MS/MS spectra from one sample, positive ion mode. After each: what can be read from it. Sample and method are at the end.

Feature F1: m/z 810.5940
strong (>30%): 184.0731 [C5H15NO4P+]
medium (5-30%): 810.5970 [C46H85NO8P+ precursor] 86.0962 [C5H12N+] 808.5837
What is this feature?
Ion C46H85NO8P+, likely [M+H]+ of C46H84NO8P; structure open. RT 17.3 min.

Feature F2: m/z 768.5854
strong (>30%): 768.5870 [C42H84NNaO7P+ precursor] 146.9812 [C2H5NaO4P+] 86.0959 [C5H12N+]
medium (5-30%): 97.1006 [C7H13+] 83.0854 [C6H11+] 184.0734 111.1165 [C8H15+] 563.5399 709.5127 [C39H75NaO7P+ (C3H9N lost)] 69.0692 [C5H9+]
weak (<5%): 71.0849 [C5H11+] 766.5700
What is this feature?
Tentative composition C42H84NNaO7P+. RT 17.4 min.

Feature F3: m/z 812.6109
strong (>30%): 184.0729 [C5H15NO4P+]
medium (5-30%): 812.6147 [C46H87NO8P+ precursor] 810.5973
weak (<5%): 86.0962 [C5H12N+]
Identity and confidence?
Probably PC 38:3, C46H86NO8P, as [M+H]+. RT 17.4 min.

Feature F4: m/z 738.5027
strong (>30%): 738.5024 [C39H74NNaO8P+ precursor] 164.0080 [C2H8NNaO4P+] 120.9657
medium (5-30%): 95.0854 [C7H11+]
What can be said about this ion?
Ion C39H74NNaO8P+, likely [M+Na]+ of C39H74NO8P; structure open. Class: Glycerophospholipids. RT 22.6 min.

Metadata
Organism: Mus musculus
Acquired on: impact II
Preparation in this study: Extracts of adherent cells and conditioned media analysed by LC-MS/MS on a Bruker impact II qTOF.
Sample: strain: LA-4; time: 0 h post exposure; material: cells
Study: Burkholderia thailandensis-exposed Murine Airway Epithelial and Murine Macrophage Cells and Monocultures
